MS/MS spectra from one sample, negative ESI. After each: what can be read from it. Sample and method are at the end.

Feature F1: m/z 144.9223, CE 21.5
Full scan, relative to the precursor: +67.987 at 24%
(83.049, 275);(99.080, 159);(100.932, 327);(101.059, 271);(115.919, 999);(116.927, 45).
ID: Reads as inorganic or metal-containing ion. Confidence 0.80. Retention 31.3 min.

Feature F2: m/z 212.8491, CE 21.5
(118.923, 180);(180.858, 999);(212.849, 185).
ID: Reads as inorganic or metal-containing ion. Confidence 0.80. Retention 31.3 min.

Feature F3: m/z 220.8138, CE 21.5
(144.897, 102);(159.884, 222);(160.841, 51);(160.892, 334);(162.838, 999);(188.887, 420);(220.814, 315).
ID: Reads as inorganic or metal-containing ion. Confidence 0.80. The spectrum may be mixed. Retention 31.3 min.

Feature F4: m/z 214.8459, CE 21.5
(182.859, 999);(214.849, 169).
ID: Reads as inorganic or metal-containing ion. A better scan would help confirm this. Confidence 0.78. The spectrum may be mixed. Retention 31.3 min.

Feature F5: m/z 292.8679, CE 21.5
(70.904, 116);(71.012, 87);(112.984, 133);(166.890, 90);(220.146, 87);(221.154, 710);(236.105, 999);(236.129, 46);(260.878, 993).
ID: Reads as inorganic or metal-containing ion. A better scan would help confirm this. Confidence 0.78. The spectrum may be mixed. Retention 31.3 min.

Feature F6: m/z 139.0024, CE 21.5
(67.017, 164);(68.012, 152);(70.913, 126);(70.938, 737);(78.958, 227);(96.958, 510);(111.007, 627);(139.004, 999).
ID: Reads as inorganic or metal-containing ion. Confidence 0.80. Retention 31.3 min.

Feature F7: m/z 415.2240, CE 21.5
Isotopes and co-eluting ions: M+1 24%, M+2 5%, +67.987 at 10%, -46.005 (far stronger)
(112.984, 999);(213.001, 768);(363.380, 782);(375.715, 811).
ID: Ion formula probably C23H31N2O5-. A better scan would help confirm this. Much of the strong signal is not assigned to this ion. Retention 31.3 min.

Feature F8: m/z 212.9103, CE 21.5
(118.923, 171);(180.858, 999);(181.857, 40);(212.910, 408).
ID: Reads as inorganic or metal-containing ion. Confidence 0.80. The spectrum may be mixed. Retention 31.3 min.

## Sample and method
Source: Solanum lycopersicum
MS platform: Thermo Q Exactive Plus Orbitrap
Material: roots
Strain: Moneymaker
Treatment: hypoxia (48 h waterlogging)
Extract: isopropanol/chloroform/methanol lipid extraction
Method: C30 reversed phase, negative mode
Run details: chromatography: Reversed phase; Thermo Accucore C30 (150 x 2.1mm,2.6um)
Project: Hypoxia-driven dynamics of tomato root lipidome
